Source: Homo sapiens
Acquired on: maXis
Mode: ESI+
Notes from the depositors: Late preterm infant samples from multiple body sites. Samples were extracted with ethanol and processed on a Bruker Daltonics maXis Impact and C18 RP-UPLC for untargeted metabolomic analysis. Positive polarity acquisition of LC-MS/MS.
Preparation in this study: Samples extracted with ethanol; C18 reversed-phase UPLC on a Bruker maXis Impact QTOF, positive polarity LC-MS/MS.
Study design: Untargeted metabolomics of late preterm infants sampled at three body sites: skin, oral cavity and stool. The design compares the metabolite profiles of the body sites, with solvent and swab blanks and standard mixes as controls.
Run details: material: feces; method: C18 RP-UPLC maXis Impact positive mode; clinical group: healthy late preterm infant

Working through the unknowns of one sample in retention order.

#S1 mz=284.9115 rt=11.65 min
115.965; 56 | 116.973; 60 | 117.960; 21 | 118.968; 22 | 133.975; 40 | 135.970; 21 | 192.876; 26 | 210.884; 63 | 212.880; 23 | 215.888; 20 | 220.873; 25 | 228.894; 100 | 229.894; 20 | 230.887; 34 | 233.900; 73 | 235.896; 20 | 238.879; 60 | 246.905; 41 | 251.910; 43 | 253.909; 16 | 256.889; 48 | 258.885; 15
Reads as inorganic or metal-containing ion. Estimated probability 0.80.

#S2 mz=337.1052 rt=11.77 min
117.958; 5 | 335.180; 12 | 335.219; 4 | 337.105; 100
Tentative composition C27H13+. Possibly formed in the source.

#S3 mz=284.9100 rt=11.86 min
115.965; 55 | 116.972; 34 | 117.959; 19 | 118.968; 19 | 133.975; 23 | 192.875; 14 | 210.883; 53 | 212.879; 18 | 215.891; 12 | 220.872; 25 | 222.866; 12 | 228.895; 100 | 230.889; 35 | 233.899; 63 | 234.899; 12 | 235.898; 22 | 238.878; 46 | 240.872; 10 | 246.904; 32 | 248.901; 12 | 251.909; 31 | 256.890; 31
Reads as inorganic or metal-containing ion. Estimated probability 0.80.

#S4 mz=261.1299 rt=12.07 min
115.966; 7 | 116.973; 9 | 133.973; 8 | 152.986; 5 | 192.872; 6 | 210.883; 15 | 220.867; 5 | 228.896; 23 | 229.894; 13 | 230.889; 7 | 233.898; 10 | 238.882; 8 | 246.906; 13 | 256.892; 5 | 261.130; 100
Reads as inorganic or metal-containing ion. A better scan would help confirm this. Estimated probability 0.78.

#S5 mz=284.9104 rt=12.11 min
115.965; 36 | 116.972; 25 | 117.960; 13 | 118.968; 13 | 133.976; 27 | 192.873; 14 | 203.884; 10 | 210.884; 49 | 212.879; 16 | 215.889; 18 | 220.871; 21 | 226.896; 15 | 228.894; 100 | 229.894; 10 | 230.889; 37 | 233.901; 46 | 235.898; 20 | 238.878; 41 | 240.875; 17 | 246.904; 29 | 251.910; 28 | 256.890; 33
Reads as inorganic or metal-containing ion. Estimated probability 0.80.

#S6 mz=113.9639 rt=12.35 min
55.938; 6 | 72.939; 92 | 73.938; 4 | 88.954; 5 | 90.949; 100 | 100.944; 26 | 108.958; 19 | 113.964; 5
Reads as inorganic or metal-containing ion. Estimated probability 0.80.
